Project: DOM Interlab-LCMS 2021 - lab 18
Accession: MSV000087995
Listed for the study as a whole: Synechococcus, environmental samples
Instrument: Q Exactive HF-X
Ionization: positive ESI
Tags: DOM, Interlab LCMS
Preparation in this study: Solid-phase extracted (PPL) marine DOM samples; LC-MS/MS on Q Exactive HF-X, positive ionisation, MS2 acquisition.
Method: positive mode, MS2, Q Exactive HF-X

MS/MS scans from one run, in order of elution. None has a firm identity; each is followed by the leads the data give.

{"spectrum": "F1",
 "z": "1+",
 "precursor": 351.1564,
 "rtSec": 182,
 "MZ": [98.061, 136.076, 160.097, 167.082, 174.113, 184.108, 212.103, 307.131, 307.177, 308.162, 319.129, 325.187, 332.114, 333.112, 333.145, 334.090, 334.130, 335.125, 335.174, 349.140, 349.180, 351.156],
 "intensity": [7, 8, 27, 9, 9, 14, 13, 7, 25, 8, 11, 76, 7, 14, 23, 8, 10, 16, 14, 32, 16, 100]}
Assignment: Tentative composition C17H23N2O6+.

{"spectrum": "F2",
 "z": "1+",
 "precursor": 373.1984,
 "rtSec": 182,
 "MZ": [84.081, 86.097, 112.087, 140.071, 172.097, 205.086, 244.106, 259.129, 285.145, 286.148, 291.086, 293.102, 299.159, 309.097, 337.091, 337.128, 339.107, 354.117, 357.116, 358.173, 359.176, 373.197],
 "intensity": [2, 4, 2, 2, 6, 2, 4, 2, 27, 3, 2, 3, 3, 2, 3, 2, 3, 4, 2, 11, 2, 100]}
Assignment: Fragments with one fitting formula: 86.097 C5H12N+, 84.081 C5H10N+. Possible markers: 86.097 (leucine or isoleucine immonium).

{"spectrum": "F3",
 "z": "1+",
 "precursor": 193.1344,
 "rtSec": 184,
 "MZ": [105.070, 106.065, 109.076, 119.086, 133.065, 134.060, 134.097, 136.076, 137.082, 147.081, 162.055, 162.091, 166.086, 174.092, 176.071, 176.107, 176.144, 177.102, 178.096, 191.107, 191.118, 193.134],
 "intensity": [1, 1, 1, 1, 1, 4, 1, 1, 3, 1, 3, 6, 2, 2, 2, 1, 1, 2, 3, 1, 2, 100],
 "annotation": ["C8H9+ (loss of C3H8N2O)", "C7H8N+ (loss of C4H9NO)", "C6H9N2+ (loss of C5H8O)", "C9H11+ (loss of C2H6N2O)", "C9H9O+ (loss of C2H8N2)", "C8H8NO+ (loss of C3H9N)", "C9H12N+ (loss of C2H5NO)", "C8H10NO+ (loss of C3H7N)", "", "C10H11O+ (loss of CH6N2)", "", "C10H12NO+ (loss of CH5N)", "", "", "", "C11H14NO+ (loss of NH3)", "", "C10H13N2O+ (loss of CH4)", "", "", "", "C11H17N2O+ precursor"]}
Assignment: C11H17N2O+; most likely C11H16N2O as [M+H]+. No structure assigned. Estimated probability 0.71.
Chance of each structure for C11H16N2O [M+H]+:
- Ortho-Methoxyphenylpiperazine, COc1ccccc1N1CCNCC1 (7%)
- 1-(3-methoxyphenyl)piperazine, COc1cccc(N2CCNCC2)c1 (3%)
- not listed (90%)

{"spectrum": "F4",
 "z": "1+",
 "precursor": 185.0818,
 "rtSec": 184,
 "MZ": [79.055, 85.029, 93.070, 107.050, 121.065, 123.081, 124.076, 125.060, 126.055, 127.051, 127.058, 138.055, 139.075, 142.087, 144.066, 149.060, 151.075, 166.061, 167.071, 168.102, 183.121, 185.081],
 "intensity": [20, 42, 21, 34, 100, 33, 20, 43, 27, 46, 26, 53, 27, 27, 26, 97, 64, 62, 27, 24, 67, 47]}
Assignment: C9H13O4+; most likely C9H12O4 as [M+H]+. No structure assigned.

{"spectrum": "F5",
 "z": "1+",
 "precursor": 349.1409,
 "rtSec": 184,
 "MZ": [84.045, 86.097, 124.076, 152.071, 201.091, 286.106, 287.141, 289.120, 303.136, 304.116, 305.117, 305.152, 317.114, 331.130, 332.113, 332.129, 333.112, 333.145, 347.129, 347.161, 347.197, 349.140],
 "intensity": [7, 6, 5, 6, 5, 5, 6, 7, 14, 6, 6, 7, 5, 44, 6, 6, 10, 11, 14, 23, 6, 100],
 "annotation": ["C4H6NO+", "C5H12N+", "C7H10NO+", "C8H10NO2+", "C13H13O2+", "", "C16H19N2O3+ (loss of CH2O3)", "C15H17N2O4+ (loss of C2H4O2)", "C16H19N2O4+ (loss of CH2O2)", "", "", "C16H21N2O4+ (loss of CO2)", "C16H17N2O5+ (loss of CH4O)", "C17H19N2O5+ (loss of H2O)", "C17H18NO6+ (loss of NH3)", "", "", "", "", "", "", "C17H21N2O6+ precursor"]}
Assignment: C17H21N2O6+; most likely C17H20N2O6 as [M+H]+. No structure assigned. Estimated probability 0.81.

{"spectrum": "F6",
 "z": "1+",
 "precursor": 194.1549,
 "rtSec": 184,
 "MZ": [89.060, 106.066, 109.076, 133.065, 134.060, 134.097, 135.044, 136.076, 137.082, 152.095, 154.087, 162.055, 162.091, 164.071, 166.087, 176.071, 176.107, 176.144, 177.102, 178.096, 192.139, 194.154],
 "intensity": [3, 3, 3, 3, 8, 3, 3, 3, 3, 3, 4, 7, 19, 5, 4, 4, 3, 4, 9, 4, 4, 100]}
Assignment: C12H20NO+; most likely C12H19NO as [M+H]+. No structure assigned.

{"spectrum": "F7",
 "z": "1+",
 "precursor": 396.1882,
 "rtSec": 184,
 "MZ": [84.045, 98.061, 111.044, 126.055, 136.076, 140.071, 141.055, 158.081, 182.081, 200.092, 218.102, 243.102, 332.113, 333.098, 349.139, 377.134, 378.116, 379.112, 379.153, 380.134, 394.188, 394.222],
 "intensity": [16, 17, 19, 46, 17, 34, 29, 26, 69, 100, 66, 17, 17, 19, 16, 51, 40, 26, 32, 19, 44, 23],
 "annotation": ["C4H6NO+", "C5H8NO+", "C6H7O2+", "C6H8NO2+", "C8H10NO+", "C7H10NO2+", "C7H9O3+", "C7H12NO3+", "C9H12NO3+", "C9H14NO4+", "C9H16NO5+", "", "", "", "C14H23NO9+•", "", "", "", "", "", "", ""]}
Assignment: C16H30NO10+; most likely C16H29NO10 as [M+H]+. No structure assigned. Estimated probability 0.83.

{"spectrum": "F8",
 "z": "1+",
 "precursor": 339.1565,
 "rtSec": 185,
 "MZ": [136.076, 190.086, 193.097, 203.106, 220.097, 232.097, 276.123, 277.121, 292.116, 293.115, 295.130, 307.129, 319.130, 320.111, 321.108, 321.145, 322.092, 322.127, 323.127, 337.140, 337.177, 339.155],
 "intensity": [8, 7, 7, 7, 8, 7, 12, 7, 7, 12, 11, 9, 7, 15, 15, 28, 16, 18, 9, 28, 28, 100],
 "annotation": ["C8H10NO+", "C11H12NO2+", "C10H13N2O2+", "C13H15O2+", "C12H14NO3+", "C13H14NO3+", "C15H18NO4+ (loss of CH5NO2)", "", "", "C14H17N2O5+ (loss of C2H6O)", "C14H19N2O5+ (loss of C2H4O)", "C15H19N2O5+ (loss of CH4O)", "", "", "", "C16H21N2O5+ (loss of H2O)", "", "", "", "", "", "C16H23N2O6+ precursor"]}
Assignment: Tentative composition C16H23N2O6+. Estimated probability 0.81.

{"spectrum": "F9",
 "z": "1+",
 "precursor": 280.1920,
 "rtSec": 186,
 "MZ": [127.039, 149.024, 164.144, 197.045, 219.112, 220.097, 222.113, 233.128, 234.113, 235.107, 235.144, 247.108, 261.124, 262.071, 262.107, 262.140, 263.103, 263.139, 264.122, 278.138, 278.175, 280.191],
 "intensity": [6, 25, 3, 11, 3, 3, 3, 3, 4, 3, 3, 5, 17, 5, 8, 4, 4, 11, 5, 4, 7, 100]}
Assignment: Fragments with one fitting formula: 164.144 C11H18N+.

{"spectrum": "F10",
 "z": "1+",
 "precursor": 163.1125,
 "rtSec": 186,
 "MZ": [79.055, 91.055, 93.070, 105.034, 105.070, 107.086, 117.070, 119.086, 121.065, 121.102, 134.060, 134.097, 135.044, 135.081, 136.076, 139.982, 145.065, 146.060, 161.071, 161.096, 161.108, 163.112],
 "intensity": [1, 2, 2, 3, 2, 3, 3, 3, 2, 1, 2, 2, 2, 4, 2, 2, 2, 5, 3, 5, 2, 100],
 "annotation": ["C6H7+ (loss of C5H8O)", "C7H7+ (loss of C4H8O)", "C7H9+ (loss of C4H6O)", "C7H5O+ (loss of C4H10)", "C8H9+ (loss of C3H6O)", "C8H11+ (loss of C3H4O)", "C9H9+ (loss of C2H6O)", "C9H11+ (loss of C2H4O)", "C8H9O+ (loss of C3H6)", "", "", "", "", "C9H11O+ (loss of C2H4)", "", "", "", "", "", "", "", "C11H15O+ precursor"]}
Assignment: Ion formula C11H15O+; adduct and structure open. Estimated probability 0.97.

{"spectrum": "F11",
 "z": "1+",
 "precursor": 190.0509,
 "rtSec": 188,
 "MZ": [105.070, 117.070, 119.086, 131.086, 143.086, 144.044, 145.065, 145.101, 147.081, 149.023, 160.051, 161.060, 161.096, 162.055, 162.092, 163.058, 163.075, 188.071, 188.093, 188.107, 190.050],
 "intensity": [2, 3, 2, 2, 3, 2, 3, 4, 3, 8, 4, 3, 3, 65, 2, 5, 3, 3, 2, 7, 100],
 "annotation": ["", "", "", "", "", "", "", "", "", "C8H5O3+ (loss of C2H3N)", "", "", "", "C9H8NO2+ (loss of CO)", "", "", "", "", "", "", "C10H8NO3+ precursor"]}
Assignment: C10H8NO3+; most likely C10H7NO3 as [M+H]+. No structure assigned. Estimated probability 0.85.

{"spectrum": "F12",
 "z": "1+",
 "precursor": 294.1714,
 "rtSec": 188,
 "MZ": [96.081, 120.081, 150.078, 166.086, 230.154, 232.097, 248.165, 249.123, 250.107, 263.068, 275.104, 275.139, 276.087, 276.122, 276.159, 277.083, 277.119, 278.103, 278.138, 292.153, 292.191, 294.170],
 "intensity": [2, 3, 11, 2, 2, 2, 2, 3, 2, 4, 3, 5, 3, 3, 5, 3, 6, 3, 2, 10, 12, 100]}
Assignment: Tentative composition C16H24NO4+. The call may need more than this one scan.

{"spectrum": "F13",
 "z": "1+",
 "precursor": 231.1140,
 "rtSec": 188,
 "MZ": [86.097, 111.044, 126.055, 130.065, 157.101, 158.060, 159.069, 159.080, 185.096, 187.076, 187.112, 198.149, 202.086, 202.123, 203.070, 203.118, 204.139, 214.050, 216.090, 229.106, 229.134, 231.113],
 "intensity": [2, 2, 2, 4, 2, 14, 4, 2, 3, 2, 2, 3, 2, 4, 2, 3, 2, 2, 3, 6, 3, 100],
 "annotation": ["", "C6H7O2+", "C6H8NO2+", "C9H8N+", "C12H13+ (loss of CH2N2O2)", "C10H8NO+ (loss of C3H7NO)", "C10H9NO+•", "C11H11O+ (loss of C2H4N2O)", "", "C12H11O2+ (loss of CH4N2)", "", "", "C12H12NO2+ (loss of CH3N)", "", "", "C12H15N2O+ (loss of CO)", "", "", "C12H12N2O2+•", "", "", "C13H15N2O2+ precursor"]}
Assignment: C13H15N2O2+; most likely C13H14N2O2 as [M+H]+. No structure assigned. Estimated probability 0.78.

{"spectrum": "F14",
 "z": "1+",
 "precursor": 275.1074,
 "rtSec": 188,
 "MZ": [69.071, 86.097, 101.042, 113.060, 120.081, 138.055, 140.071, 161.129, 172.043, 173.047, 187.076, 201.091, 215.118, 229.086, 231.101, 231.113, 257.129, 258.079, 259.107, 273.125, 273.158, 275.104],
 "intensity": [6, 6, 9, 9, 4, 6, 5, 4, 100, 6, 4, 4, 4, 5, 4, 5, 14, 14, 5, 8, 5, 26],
 "annotation": ["C5H9+", "C5H12N+", "C5H9S+", "C6H9O2+", "", "C7H8NO2+", "C7H10NO2+", "C7H17N2O2+", "C7H10NO2S+", "", "", "", "", "", "", "", "", "C11H16NO4S+ (loss of NH3)", "", "", "", "C11H19N2O4S+ precursor"]}
Assignment: Tentative composition C11H19N2O4S+. Estimated probability 0.72.

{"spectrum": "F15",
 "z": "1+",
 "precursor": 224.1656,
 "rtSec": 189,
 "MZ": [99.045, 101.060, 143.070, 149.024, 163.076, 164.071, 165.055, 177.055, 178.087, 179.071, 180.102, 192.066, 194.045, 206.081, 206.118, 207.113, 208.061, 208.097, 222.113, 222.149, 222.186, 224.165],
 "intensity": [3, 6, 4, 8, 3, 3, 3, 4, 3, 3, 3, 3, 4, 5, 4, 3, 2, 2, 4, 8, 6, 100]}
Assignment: C13H22NO2+; most likely C13H21NO2 as [M+H]+. No structure assigned.

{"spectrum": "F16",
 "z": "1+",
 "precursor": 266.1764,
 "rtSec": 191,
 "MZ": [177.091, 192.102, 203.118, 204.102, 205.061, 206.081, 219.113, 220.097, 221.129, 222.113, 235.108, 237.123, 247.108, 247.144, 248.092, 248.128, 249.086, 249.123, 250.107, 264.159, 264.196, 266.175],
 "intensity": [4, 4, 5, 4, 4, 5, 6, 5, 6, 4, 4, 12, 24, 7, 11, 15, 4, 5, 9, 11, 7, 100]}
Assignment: Tentative composition C15H24NO3+.

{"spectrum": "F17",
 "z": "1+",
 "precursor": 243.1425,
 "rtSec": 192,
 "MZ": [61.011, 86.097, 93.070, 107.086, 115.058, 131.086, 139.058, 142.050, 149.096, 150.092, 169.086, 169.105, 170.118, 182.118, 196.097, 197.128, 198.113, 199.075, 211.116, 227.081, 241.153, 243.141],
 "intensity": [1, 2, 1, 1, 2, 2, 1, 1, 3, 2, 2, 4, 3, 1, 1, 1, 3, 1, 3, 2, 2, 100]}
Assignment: Precursor loses CH4O to 211.116. Fragments with one fitting formula: 107.086 C8H11+, 93.070 C7H9+, 86.097 C5H12N+. Possible markers: 86.097 (leucine or isoleucine immonium).

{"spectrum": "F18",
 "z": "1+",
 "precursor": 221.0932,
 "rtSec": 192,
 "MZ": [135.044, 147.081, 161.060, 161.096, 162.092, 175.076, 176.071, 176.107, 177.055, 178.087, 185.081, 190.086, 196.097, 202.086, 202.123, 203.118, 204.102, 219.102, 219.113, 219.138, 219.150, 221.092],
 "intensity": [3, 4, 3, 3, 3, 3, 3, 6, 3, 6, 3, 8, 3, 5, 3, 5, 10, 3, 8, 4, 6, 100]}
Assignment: Tentative composition C11H13N2O3+.

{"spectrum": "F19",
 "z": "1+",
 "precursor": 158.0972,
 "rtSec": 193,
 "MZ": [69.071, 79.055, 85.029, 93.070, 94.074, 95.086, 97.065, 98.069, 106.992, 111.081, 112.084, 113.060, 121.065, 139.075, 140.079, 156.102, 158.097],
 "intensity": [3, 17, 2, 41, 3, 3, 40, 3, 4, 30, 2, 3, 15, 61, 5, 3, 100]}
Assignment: Tentative composition C11H12N+.

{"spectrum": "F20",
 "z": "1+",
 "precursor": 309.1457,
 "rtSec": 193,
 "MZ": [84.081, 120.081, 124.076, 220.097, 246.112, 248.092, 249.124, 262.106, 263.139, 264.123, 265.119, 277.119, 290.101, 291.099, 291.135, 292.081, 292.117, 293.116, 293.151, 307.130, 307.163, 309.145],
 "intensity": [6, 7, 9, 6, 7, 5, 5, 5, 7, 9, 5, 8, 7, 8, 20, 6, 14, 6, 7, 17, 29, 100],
 "annotation": ["C5H10N+", "C8H10N+", "C7H10NO+", "C12H14NO3+ (loss of C3H7NO2)", "C14H16NO3+ (loss of CH5NO2)", "C13H14NO4+ (loss of C2H7NO)", "C13H17N2O3+ (loss of C2H4O2)", "C14H16NO4+ (loss of CH5NO)", "C14H19N2O3+ (loss of CH2O2)", "C14H18NO4+ (loss of CH3NO)", "C13H17N2O4+ (loss of C2H4O)", "C14H17N2O4+ (loss of CH4O)", "", "", "C15H19N2O4+ (loss of H2O)", "", "C15H18NO5+ (loss of NH3)", "C14H17N2O5+ (loss of CH4)", "", "", "", "C15H21N2O5+ precursor"]}
Assignment: Tentative composition C15H21N2O5+. Estimated probability 0.81.

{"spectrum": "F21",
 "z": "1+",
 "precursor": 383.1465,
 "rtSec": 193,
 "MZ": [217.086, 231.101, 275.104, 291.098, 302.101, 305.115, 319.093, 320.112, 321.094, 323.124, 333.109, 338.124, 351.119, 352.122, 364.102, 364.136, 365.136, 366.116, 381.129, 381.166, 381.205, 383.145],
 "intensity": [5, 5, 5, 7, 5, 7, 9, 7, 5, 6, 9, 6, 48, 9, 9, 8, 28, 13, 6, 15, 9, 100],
 "annotation": ["C13H13O3+", "C14H15O3+", "C14H15N2O4+", "C14H15N2O5+ (loss of C3H8O3)", "C13H18O8+•", "C15H17N2O5+ (loss of C2H6O3)", "C15H15N2O6+ (loss of C2H8O2)", "C16H18NO6+ (loss of CH5NO2)", "", "C15H19N2O6+ (loss of C2H4O2)", "C16H17N2O6+ (loss of CH6O2)", "C16H20NO7+ (loss of CH3NO)", "C16H19N2O7+ (loss of CH4O)", "", "", "", "C17H21N2O7+ (loss of H2O)", "", "", "", "", "C17H23N2O8+ precursor"]}
Assignment: C17H23N2O8+; most likely C17H22N2O8 as [M+H]+. No structure assigned. A better scan would help confirm this. Estimated probability 0.83.

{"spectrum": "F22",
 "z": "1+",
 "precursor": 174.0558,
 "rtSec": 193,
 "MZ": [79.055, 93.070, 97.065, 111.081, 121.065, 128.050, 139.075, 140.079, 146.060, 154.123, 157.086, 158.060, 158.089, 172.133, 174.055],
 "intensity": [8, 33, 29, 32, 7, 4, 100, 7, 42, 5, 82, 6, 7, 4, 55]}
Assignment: C10H8NO2+; most likely C10H7NO2 as [M+H]+. No structure assigned. Much of the strong signal is not assigned to this ion.
